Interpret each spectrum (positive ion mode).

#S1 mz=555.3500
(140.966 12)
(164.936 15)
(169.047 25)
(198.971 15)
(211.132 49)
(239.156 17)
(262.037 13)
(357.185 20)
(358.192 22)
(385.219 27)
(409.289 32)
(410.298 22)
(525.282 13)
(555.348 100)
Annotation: Composition C28H52NaO9+; not identified further. A better scan would help confirm this. RT = 486 s

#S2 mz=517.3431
(243.201 6)
(251.046 55) "C12H12O4P+"
(252.048 12)
(253.282 6)
(307.109 72) "C16H20O4P+"
(308.113 8)
(349.152 9)
(362.378 7)
(363.172 100) "C20H28O4P+"
(364.176 18)
(397.361 7)
(419.231 22)
(515.356 37)
(517.346 10) "precursor"
Annotation: Tentative composition C31H50O4P+. This ion alone may not settle the call. Confidence 0.50. RT = 621 s

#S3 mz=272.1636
(124.088 12)
(146.064 34)
(147.067 38)
(158.058 17)
(159.068 40)
(172.075 31) "C11H10NO+"
(174.056 21) "C10H8NO2+"
(175.063 100)
(176.071 19) "C10H10NO2+"
(184.076 15) "C12H10NO+"
(186.056 54) "C11H8NO2+"
(187.058 19)
(188.069 33) "C11H10NO2+"
(230.148 13)
Annotation: Tentative composition C17H22NO2+. Confidence 0.83. RT = 619 s

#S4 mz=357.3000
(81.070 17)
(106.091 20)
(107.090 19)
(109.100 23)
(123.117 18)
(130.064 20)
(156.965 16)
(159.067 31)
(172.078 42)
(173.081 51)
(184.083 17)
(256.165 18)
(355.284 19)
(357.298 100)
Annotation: Tentative composition C21H41O4+. RT = 521 s

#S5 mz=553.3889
(133.088 10)
(263.197 12) "C15H28NaO2+"
(270.184 64)
(271.185 10)
(271.272 9)
(279.854 9)
(282.278 10)
(313.181 100) "C20H25O3+"
(314.186 10)
(315.172 20)
(529.596 13)
(550.629 40)
(551.636 16)
(553.390 28) "precursor"
Annotation: [M+Na]+ of C33H54O5; a weak lead is vitamin e succinate, Cc1c(C)c2c(c(C)c1OC(=O)CCC(=O)O)CCC(C)(CCCC(C)CCCC(C)CCCC(C)C)O2 or something close to it. A better scan would help confirm this. Confidence 0.53. RT = 652 s.
Candidates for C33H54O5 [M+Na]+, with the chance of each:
  vitamin e succinate, Cc1c(C)c2c(c(C)c1OC(=O)CCC(=O)O)CCC(C)(CCCC(C)CCCC(C)CCCC(C)C)O2: 0.53
  other: 0.47

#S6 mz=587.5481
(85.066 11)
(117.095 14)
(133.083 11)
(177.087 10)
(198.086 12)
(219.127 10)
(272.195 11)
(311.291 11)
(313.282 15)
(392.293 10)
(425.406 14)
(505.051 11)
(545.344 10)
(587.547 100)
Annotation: Tentative composition C36H72N2NaO2+. This ion alone may not settle the call. RT = 614 s

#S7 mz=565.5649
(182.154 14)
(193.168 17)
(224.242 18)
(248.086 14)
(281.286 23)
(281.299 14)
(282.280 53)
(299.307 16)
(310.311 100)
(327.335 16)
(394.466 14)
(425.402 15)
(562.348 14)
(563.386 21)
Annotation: Composition C36H73N2O2+; not identified further. A better scan would help confirm this. RT = 602 s

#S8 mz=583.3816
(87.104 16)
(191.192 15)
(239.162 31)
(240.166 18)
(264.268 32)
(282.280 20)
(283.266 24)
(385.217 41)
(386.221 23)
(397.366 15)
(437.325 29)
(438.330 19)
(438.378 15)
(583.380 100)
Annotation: Losses from the precursor: C6H10O4 to 437.325. RT = 531 s

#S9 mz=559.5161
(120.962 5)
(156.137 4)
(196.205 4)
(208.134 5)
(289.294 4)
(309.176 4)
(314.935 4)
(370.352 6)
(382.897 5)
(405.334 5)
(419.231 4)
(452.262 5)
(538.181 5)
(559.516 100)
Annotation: Tentative composition C34H68N2NaO2+. This ion alone may not settle the call. RT = 629 s

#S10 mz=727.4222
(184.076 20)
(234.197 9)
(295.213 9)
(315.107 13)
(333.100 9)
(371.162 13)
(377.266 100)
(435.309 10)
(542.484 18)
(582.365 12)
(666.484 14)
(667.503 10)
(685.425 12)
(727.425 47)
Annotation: Unknown. RT = 483 s

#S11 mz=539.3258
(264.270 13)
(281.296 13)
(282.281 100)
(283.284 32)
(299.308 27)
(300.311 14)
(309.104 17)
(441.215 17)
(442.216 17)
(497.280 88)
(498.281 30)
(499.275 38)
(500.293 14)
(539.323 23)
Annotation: Tentative composition C31H49NaO4P+. This ion alone may not settle the call. Much of the strong signal is not assigned to this ion. RT = 621 s

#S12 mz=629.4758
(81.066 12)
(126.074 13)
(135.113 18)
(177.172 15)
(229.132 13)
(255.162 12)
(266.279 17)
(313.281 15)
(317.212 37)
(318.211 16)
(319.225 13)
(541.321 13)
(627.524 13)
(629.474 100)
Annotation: Tentative composition C37H66NaO6+. RT = 675 s

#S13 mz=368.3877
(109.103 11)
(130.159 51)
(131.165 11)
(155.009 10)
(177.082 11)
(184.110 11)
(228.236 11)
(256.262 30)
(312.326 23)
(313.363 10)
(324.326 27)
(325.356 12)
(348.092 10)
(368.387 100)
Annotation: Tentative composition C24H50NO+. RT = 660 s

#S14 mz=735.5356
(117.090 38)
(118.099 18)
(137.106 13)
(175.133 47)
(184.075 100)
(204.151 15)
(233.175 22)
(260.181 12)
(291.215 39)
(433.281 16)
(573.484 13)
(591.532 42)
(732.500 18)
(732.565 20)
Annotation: Losses from the precursor: C6H10O5 to 573.484. Low-mass fragments fit 118.099 C4H12N3O+. RT = 578 s

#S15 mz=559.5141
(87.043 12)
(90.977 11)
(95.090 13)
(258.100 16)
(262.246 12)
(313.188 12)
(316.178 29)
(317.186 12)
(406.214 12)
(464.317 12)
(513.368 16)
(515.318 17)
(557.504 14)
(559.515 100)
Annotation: Tentative composition C34H68N2NaO2+. This ion alone may not settle the call. Much of the strong signal is not assigned to this ion. RT = 655 s

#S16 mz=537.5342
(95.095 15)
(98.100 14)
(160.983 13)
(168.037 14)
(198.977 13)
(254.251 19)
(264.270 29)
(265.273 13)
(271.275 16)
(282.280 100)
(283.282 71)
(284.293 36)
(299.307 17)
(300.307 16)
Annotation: Tentative composition C34H69N2O2+. A better scan would help confirm this. Much of the strong signal is not assigned to this ion. RT = 605 s

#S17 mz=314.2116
(118.063 13)
(146.063 16)
(174.055 26) "C10H8NO2+"
(175.064 100)
(176.017 12)
(176.067 19)
(186.056 26) "C11H8NO2+"
(188.071 60) "C11H10NO2+"
(188.102 13)
(189.083 21)
(202.087 16) "C12H12NO2+"
(216.101 21) "C13H14NO2+"
(296.335 13)
(314.212 54) "precursor"
Annotation: Ion C20H28NO2+, likely [M+H]+ of C20H27NO2; structure open. Class: Quinolines and derivatives. Confidence 0.82. RT = 549 s.
Candidates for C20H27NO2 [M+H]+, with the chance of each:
  1-hydroxy-2-[(Z)-undec-4-enyl]quinolin-4-one, CCCCCCC=CCCCc1cc(=O)c2ccccc2n1O: 0.13
  other: 0.87

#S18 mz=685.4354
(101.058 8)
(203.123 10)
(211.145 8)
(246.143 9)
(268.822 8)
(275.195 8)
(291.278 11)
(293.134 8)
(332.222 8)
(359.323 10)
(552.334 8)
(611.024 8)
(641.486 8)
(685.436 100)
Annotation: Composition C42H63NaO4P+; not identified further. This ion alone may not settle the call. RT = 570 s

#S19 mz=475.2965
(141.015 9)
(175.016 13)
(251.046 100) "C12H12O4P+"
(252.047 24)
(289.063 15)
(307.106 32)
(307.149 10)
(346.126 11)
(363.172 33) "C20H28O4P+"
(364.171 14)
(365.168 12)
(461.302 11)
(473.291 10)
(475.300 10) "precursor"
Annotation: Tentative composition C28H44O4P+. Class: Organic phosphoric acids and derivatives. Confidence 0.68. RT = 490 s.
Candidates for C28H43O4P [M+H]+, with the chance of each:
  CC(C)(C)CC(C)(C)c1ccc(OP(=O)(O)Oc2ccc(C(C)(C)CC(C)(C)C)cc2)cc1: 0.29
  bis(4-tert-butylphenyl) 2-ethylhexyl phosphate, CCCCC(CC)COP(=O)(Oc1ccc(C(C)(C)C)cc1)Oc1ccc(C(C)(C)C)cc1: 0.08
  bis(4-octylphenyl) hydrogen phosphate, CCCCCCCCc1ccc(OP(=O)(O)Oc2ccc(CCCCCCCC)cc2)cc1: 0.06
  hexadecyl diphenyl phosphate, CCCCCCCCCCCCCCCCOP(=O)(Oc1ccccc1)Oc1ccccc1: 0.06
  2-hexyldecyl diphenyl phosphate, CCCCCCCCC(CCCCCC)COP(=O)(Oc1ccccc1)Oc1ccccc1: 0.05
  other: 0.46

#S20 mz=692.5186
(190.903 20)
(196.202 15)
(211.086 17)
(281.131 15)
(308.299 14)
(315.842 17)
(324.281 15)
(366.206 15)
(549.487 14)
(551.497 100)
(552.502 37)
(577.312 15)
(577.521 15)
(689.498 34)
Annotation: Composition C37H75NO8P+; not identified further. A better scan would help confirm this. RT = 582 s

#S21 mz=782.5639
(87.045 8) "C4H7O2+"
(130.062 11)
(151.167 9)
(157.095 8)
(168.205 10)
(184.074 100)
(264.266 8)
(321.000 8)
(342.298 9) "C20H40NO3+"
(344.173 9)
(360.335 8)
(500.319 8)
(694.439 8)
(782.563 16) "precursor"
Annotation: A weak lead: PC 36:4, C44H80NO8P, [M+H]+. A better scan would help confirm this. Confidence 0.61. RT = 547 s

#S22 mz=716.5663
(211.207 8) "C14H27O+"
(252.271 11)
(264.269 100) "C18H34N+"
(265.272 27)
(272.258 13) "C16H34NO2+"
(282.281 21) "C18H36NO+"
(518.491 24) "C34H64NO2+"
(519.499 17)
(536.505 22) "C34H66NO3+"
(537.510 8)
(575.503 12) "C37H67O4+"
(576.505 9)
(577.519 37) "C37H69O4+"
(578.523 17)
Annotation: Ion C40H78NO9+, likely [M+H]+ of C40H77NO9; structure open. Class: Sphingolipids. Confidence 0.97. RT = 640 s

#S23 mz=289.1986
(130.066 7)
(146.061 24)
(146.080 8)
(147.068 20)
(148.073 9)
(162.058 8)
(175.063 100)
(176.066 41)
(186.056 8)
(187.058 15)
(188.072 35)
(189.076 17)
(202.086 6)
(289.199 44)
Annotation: Tentative composition C18H26NO2+. The selected precursor is its M+1 isotope peak. Confidence 0.70. RT = 546 s

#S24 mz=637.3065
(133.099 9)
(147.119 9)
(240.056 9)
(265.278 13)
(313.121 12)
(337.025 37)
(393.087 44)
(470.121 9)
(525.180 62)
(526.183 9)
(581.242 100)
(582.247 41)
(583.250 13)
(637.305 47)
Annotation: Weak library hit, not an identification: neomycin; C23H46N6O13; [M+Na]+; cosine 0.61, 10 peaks. Losses from the precursor: C4H8 to 581.242. RT = 521 s

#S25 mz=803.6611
(100.992 6)
(125.131 7)
(164.916 7)
(184.074 100) "C5H15NO4P+"
(185.076 20)
(265.251 7) "C18H33O+"
(301.220 6)
(339.325 7) "C22H43O2+"
(444.286 7)
(546.326 6)
(661.611 6)
(662.613 9)
(786.662 6)
(803.664 14) "precursor"
Annotation: Tentative composition C45H92N2O7P+. RT = 517 s

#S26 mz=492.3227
(137.054 13)
(230.968 11)
(251.048 53)
(291.193 12)
(306.982 11)
(307.109 100) "C18H15N2O3+"
(308.767 14)
(309.124 13) "C18H17N2O3+"
(363.171 83) "C22H23N2O3+"
(363.252 11)
(364.176 11)
(419.232 25) "C26H31N2O3+"
(420.242 12)
(421.248 12) "C26H33N2O3+"
Annotation: Tentative composition C30H42N3O3+. Confidence 0.57. RT = 496 s

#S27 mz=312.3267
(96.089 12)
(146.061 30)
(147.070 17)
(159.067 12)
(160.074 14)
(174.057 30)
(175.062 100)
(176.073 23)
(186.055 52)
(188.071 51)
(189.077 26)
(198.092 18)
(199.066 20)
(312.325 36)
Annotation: Tentative composition C20H42NO+. A better scan would help confirm this. Much of the strong signal is not assigned to this ion. RT = 594 s

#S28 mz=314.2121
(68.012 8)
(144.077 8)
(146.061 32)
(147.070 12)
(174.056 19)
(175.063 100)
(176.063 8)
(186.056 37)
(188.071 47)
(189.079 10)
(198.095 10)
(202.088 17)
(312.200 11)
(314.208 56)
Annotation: Likely metal adduct ion. Confidence 0.77. RT = 643 s

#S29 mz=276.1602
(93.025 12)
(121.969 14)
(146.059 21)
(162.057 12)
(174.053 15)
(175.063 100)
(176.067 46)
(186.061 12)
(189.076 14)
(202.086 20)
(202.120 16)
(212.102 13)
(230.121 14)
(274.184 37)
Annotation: Ion C16H22NO3+, likely [M+H]+ of C16H21NO3; structure open. Much of the strong signal is not assigned to this ion. RT = 524 s

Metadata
Organism listed for the study: Homo sapiens
Instrument: maXis
Preparation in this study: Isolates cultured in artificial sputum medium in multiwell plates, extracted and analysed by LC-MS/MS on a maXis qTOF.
Material: culture
Medium: artificial sputum medium
Study: CF Strains ASM Media
Keywords: Cystic Fibrosis, isolates, pathogen
